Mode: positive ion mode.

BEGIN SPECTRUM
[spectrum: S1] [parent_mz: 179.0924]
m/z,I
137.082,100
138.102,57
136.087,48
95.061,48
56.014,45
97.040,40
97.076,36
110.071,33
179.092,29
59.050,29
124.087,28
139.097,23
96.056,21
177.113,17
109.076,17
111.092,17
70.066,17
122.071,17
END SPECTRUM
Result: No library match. No formula scored well. Fragments with one fitting formula: 136.087 C7H10N3+, 124.087 C6H10N3+, 122.071 C6H8N3+, 111.092 C6H11N2+, 110.071 C5H8N3+, 109.076 C6H9N2+, 97.076 C5H9N2+, 97.040 C4H5N2O+, 96.056 C4H6N3+, 95.061 C5H7N2+, 70.066 C4H8N+, 59.050 C3H7O+, 56.014 C2H2NO+. It comes off at 19.6 min.

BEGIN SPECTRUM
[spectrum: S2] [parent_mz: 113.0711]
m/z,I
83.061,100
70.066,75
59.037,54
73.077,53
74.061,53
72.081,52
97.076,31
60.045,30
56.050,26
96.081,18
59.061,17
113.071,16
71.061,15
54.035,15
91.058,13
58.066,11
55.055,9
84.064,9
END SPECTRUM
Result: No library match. No formula scored well. Fragments with one fitting formula: 97.076 C5H9N2+, 83.061 C4H7N2+, 73.077 C3H9N2+, 71.061 C3H7N2+, 70.066 C4H8N+, 60.045 C2H6NO+, 59.061 C2H7N2+, 58.066 C3H8N+, 56.050 C3H6N+, 55.055 C4H7+, 54.035 C3H4N+. It comes off at 19.6 min.

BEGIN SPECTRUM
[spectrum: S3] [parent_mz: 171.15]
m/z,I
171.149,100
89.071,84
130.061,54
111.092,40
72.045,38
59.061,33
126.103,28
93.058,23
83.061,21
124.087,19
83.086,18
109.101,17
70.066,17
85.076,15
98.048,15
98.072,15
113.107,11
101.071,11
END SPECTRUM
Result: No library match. No formula scored well. Fragments with one fitting formula: 113.107 C6H13N2+, 111.092 C6H11N2+, 109.101 C8H13+, 101.071 C4H9N2O+, 98.072 C4H8N3+, 89.071 C3H9N2O+, 85.076 C4H9N2+, 83.086 C6H11+, 83.061 C4H7N2+, 72.045 C3H6NO+, 70.066 C4H8N+, 59.061 C2H7N2+. It comes off at 19.6 min.

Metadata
Species: Streptomyces griseoflavus
Instrument: Q Exactive
Preparation in this study: LC-purified hormaomycin analysed on a Q Exactive mass spectrometer.
Material: hormaomycin (LC purified)
Run type: standard
Strain: W384
Method: Q Exactive
Project: hormaomycin (Streptomyces griseoflavus W384)
Accession: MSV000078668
